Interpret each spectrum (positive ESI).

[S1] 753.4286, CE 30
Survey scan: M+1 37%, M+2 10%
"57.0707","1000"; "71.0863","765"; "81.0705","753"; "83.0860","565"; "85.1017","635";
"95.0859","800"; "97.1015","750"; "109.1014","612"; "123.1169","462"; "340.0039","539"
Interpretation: Small ions: 109.1014 C8H13+, 97.1015 C7H13+, 95.0859 C7H11+, 85.1017 C6H13+, 83.0860 C6H11+, 81.0705 C6H9+, 71.0863 C5H11+. No confident formula. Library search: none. Eluted at 19.6 min.

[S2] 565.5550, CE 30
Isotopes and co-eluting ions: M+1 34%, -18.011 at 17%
"57.0343","339" C3H5O+; "57.0707","998" C4H9+; "69.0706","125" C5H9+; "71.0862","1000" C5H11+; "83.0860","125" C6H11+;
"85.1016","661" C6H13+; "95.0859","104" C7H11+; "97.1015","92" C7H13+; "99.1171","93" C7H15+; "109.1013","104" C8H13+
Interpretation: Tentative composition C37H73O3+. Eluted at 19.5 min.

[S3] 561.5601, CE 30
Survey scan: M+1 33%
"57.0707","1000" C4H9+; "69.0706","574" C5H9+; "71.0862","938" C5H11+; "83.0860","459" C6H11+; "85.1016","728" C6H13+;
"95.0859","407" C7H11+; "97.1015","393" C7H13+; "109.1014","510" C8H13+; "111.1170","290" C8H15+; "123.1168","393"
Interpretation: Tentative composition C38H73O2+. Confidence 0.76. Eluted at 19.5 min.

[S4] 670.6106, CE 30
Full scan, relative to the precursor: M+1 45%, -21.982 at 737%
"57.0707","63" C4H9+; "60.0452","84" C2H6NO+; "69.0705","32" C5H9+; "71.0863","40" C5H11+; "95.0858","44" C7H11+;
"109.1013","42" C8H13+; "138.0548","32" C7H8NO2+; "264.2681","58" C18H34N+; "282.2781","32"; "670.6097","1000" C42H81NNaO3+ precursor
Interpretation: Tentatively the lipid Cer 42:2;O2 (C42H81NO3, [M+Na]+). Another ion of the same compound would help confirm this. Confidence 0.50. Eluted at 19.4 min.

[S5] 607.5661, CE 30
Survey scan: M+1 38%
"57.0707","1000" C4H9+; "69.0706","247" C5H9+; "71.0862","897" C5H11+; "81.0704","446" C6H9+; "83.0860","348" C6H11+;
"85.1017","673" C6H13+; "95.0859","604" C7H11+; "97.1015","350" C7H13+; "109.1014","390" C8H13+; "111.1171","192" C8H15+
Interpretation: C39H75O4+; most likely C39H76O5 as [M+H-H2O]+. No structure assigned. Confidence 0.87. Eluted at 19.6 min.

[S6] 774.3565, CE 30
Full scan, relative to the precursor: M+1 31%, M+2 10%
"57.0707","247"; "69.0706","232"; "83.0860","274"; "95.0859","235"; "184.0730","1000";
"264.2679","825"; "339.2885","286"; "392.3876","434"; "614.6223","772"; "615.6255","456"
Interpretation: Small ions: 95.0859 C7H11+, 83.0860 C6H11+, 69.0706 C5H9+. No confident formula. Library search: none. Eluted at 19.5 min.

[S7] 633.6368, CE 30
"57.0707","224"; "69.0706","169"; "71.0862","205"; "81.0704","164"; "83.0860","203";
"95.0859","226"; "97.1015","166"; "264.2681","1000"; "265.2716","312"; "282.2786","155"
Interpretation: Small ions: 97.1015 C7H13+, 95.0859 C7H11+, 83.0860 C6H11+, 81.0704 C6H9+, 71.0862 C5H11+, 69.0706 C5H9+. No confident formula. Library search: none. The spectrum may be mixed. Eluted at 19.6 min.

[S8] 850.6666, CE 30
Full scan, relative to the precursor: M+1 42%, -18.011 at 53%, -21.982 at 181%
"60.0816","12"; "86.0969","50" C5H12N+; "104.1072","11"; "124.9997","20"; "184.0731","1000";
"185.0765","42"; "850.6735","21" C48H94NNaO7P+ precursor
Interpretation: Tentative composition C48H94NNaO7P+. Another ion of the same compound would help confirm this. Confidence 0.83. Eluted at 19.4 min.

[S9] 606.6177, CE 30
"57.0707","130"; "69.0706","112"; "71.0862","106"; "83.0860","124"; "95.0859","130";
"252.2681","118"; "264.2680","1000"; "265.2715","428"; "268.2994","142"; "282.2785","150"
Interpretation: Small ions: 95.0859 C7H11+, 83.0860 C6H11+, 71.0862 C5H11+, 69.0706 C5H9+. No confident formula. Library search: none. The spectrum may be mixed. Eluted at 19.4 min.

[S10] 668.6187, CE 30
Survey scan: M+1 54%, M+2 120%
"57.0707","784" C4H9+; "71.0862","709" C5H11+; "83.0861","621" C6H11+; "85.1017","535" C6H13+; "95.0859","703" C7H11+;
"97.1015","526" C7H13+; "109.1014","579" C8H13+; "341.3043","1000"; "367.3199","897"; "555.3955","601"
Interpretation: Composition C41H82NO5+; not identified further. Confidence 1.00. Eluted at 19.6 min.

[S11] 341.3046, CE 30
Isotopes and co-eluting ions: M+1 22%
"57.0343","183" C3H5O+; "57.0707","483" C4H9+; "71.0862","400" C5H11+; "73.0474","213"; "81.0704","203" C6H9+;
"83.0860","210" C6H11+; "85.1016","305" C6H13+; "91.0578","1000"; "95.0859","281" C7H11+; "341.3044","408" C21H41O3+ precursor
Interpretation: Composition C21H41O3+; not identified further. Confidence 1.00. Eluted at 19.5 min.

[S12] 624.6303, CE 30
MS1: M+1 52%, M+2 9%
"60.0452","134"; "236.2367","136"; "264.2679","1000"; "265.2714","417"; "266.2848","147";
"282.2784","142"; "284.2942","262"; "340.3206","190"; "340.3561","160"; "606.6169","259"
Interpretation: No confident formula. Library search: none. Eluted at 19.5 min.

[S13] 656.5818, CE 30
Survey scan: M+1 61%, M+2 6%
"57.0707","712" C4H9+; "71.0498","607" C4H7O+; "71.0862","720" C5H11+; "81.0704","415" C6H9+; "83.0860","390" C6H11+;
"85.1016","427" C6H13+; "95.0859","697" C7H11+; "97.1015","286" C7H13+; "109.1013","479" C8H13+; "383.3146","1000"
Interpretation: Composition C39H78NO6+; not identified further. Confidence 1.00. Eluted at 19.4 min.

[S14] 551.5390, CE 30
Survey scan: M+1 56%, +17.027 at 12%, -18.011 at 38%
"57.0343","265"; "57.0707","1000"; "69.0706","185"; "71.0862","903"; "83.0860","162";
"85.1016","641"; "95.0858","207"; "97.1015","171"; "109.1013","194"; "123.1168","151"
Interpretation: Small ions: 109.1013 C8H13+, 97.1015 C7H13+, 95.0858 C7H11+, 85.1016 C6H13+, 83.0860 C6H11+, 71.0862 C5H11+, 69.0706 C5H9+. No confident formula. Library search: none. Eluted at 19.4 min.

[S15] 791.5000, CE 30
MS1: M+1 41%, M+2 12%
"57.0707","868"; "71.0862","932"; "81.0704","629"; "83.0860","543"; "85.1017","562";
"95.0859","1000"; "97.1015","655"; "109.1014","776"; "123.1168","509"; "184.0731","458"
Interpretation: Small ions: 109.1014 C8H13+, 97.1015 C7H13+, 95.0859 C7H11+, 85.1017 C6H13+, 83.0860 C6H11+, 81.0704 C6H9+, 71.0862 C5H11+. No confident formula. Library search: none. Eluted at 19.6 min.

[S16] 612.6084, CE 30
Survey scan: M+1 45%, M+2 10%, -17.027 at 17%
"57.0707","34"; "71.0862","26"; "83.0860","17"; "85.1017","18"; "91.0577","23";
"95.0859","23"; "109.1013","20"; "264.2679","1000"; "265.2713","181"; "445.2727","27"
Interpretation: Composition C42H78NO+; not identified further. Another ion of the same compound would help confirm this. Eluted at 19.4 min.

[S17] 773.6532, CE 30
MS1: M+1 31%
"69.0706","192" C5H9+; "83.0860","208" C6H11+; "95.0858","194" C7H11+; "97.1015","211" C7H13+; "184.0730","929" C5H15NO4P+;
"264.2679","1000"; "392.3877","449"; "614.6224","915" C42H80NO+; "615.6259","507"; "632.6330","187" C42H82NO2+
Interpretation: Composition C44H90N2O6P+; not identified further. Class: Organic phosphoric acids and derivatives. Confidence 0.99. Eluted at 19.5 min.

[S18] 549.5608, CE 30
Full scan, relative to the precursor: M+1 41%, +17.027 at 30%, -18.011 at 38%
"57.0707","1000" C4H9+; "69.0706","786" C5H9+; "71.0862","904" C5H11+; "81.0704","294" C6H9+; "83.0861","768" C6H11+;
"85.1017","649" C6H13+; "95.0859","465" C7H11+; "97.1015","530" C7H13+; "109.1014","409" C8H13+; "111.1170","357" C8H15+
Interpretation: Tentative composition C37H73O2+. Confidence 0.68. Eluted at 19.6 min.

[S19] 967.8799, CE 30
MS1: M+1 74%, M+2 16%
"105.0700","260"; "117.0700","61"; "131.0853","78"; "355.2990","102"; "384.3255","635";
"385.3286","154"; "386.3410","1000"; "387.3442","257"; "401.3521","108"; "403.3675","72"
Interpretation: Small ions: 131.0853 C10H11+, 117.0700 C9H9+, 105.0700 C8H9+. No confident formula. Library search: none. Eluted at 19.6 min.

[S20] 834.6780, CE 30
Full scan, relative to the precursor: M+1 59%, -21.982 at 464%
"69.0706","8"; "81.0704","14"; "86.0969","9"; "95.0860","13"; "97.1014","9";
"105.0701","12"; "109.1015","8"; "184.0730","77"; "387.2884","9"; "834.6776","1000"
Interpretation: Small ions: 109.1015 C8H13+, 105.0701 C8H9+, 97.1014 C7H13+, 95.0860 C7H11+, 86.0969 C5H12N+, 81.0704 C6H9+, 69.0706 C5H9+. No confident formula. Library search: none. Eluted at 19.5 min.

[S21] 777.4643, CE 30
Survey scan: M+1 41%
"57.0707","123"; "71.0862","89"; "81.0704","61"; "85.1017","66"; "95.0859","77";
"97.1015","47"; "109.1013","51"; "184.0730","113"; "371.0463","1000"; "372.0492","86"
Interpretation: Small ions: 109.1013 C8H13+, 95.0859 C7H11+, 85.1017 C6H13+, 81.0704 C6H9+, 71.0862 C5H11+. No confident formula. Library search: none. Eluted at 19.6 min.

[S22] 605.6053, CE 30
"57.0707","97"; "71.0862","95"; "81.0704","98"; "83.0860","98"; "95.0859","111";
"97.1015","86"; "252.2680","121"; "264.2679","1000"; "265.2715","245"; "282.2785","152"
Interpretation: Composition C40H78NO2+; not identified further. The selected precursor is its M+1 isotope peak. The spectrum may be mixed. Eluted at 19.4 min.

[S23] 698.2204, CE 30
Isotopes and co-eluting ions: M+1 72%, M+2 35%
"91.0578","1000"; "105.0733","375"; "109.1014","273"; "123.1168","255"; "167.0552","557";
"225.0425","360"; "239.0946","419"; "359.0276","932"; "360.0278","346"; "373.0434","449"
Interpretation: Small ions: 109.1014 C8H13+. No confident formula. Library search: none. Eluted at 19.6 min.

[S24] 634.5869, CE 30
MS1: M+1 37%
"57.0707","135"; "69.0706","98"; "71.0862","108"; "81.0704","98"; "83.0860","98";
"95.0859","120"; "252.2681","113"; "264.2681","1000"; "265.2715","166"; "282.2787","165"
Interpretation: Small ions: 95.0859 C7H11+, 83.0860 C6H11+, 81.0704 C6H9+, 71.0862 C5H11+, 69.0706 C5H9+. No confident formula. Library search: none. Eluted at 19.6 min.

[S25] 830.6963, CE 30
"60.0816","11"; "86.0969","48" C5H12N+; "104.1073","12"; "124.9998","16"; "184.0731","1000" C5H15NO4P+;
"185.0764","56"
Interpretation: C48H97NO7P+; most likely C48H96NO7P as [M+H]+. No structure assigned. Class: Glycerophospholipids. Confidence 0.88. The spectrum may be mixed. Eluted at 19.6 min.

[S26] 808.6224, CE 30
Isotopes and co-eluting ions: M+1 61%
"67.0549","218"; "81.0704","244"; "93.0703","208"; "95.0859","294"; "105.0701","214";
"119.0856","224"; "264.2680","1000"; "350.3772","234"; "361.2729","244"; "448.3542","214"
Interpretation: Small ions: 119.0856 C9H11+, 105.0701 C8H9+, 95.0859 C7H11+, 93.0703 C7H9+, 81.0704 C6H9+, 67.0549 C5H7+. No confident formula. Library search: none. Eluted at 19.5 min.

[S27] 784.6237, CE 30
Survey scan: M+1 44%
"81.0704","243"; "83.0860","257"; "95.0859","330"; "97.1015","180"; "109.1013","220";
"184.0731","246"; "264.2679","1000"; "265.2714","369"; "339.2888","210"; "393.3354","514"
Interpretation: Small ions: 109.1013 C8H13+, 97.1015 C7H13+, 95.0859 C7H11+, 83.0860 C6H11+, 81.0704 C6H9+. No confident formula. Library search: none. Eluted at 19.4 min.

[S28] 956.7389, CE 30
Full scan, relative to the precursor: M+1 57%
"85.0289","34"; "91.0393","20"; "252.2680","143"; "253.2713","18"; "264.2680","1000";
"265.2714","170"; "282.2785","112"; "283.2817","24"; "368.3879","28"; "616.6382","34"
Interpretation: Composition C54H102NO12+; not identified further. Eluted at 19.4 min.

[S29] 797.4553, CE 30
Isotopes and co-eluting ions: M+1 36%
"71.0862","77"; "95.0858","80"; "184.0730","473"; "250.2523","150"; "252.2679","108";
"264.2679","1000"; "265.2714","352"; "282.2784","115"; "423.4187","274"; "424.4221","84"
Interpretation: Small ions: 95.0858 C7H11+, 71.0862 C5H11+. No confident formula. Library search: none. Eluted at 19.5 min.

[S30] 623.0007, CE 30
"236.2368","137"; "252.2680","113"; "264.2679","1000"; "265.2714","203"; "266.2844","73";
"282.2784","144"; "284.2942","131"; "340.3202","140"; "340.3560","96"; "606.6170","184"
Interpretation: No confident formula. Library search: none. The spectrum may be mixed. Eluted at 19.5 min.

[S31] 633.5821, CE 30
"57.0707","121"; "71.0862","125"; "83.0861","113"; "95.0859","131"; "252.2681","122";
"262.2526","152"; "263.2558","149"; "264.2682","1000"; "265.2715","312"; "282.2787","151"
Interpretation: Small ions: 95.0859 C7H11+, 83.0861 C6H11+, 71.0862 C5H11+. No confident formula. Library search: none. The spectrum may be mixed. Eluted at 19.6 min.

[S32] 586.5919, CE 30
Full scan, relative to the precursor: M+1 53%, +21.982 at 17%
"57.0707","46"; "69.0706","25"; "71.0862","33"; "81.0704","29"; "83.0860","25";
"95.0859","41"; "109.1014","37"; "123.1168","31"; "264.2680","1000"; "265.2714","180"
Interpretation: Composition C40H76NO+; not identified further. Eluted at 19.5 min.

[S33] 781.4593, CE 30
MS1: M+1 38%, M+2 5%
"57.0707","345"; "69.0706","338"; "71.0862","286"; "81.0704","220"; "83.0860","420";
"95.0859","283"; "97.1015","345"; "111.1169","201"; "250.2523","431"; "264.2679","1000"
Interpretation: Small ions: 111.1169 C8H15+, 97.1015 C7H13+, 95.0859 C7H11+, 83.0860 C6H11+, 81.0704 C6H9+, 71.0862 C5H11+, 69.0706 C5H9+. No confident formula. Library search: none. Eluted at 19.5 min.

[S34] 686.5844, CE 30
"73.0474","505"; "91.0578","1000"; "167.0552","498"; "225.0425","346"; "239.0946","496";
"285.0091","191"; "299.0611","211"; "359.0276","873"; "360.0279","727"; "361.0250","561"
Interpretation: Tentative composition C42H81KNO3+. Another ion of the same compound would help confirm this. Much of the strong signal is not assigned to this ion. The spectrum may be mixed. Eluted at 19.5 min.

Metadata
Source: Cricetulus griseus
Mass spectrometer: Thermo Q Exactive Orbitrap
This injection: extract: acidified chloroform/methanol (1:2); material: Golgi membrane from CHO cells; chromatography: Reversed phase; ACQUITY BEH C8 column (2.1 × 100 mm, 1.7 µm); Golgi membrane sample
Dataset: Analysis of short chain phosphatidylcholine (PC) on the Golgi membrane
Accession: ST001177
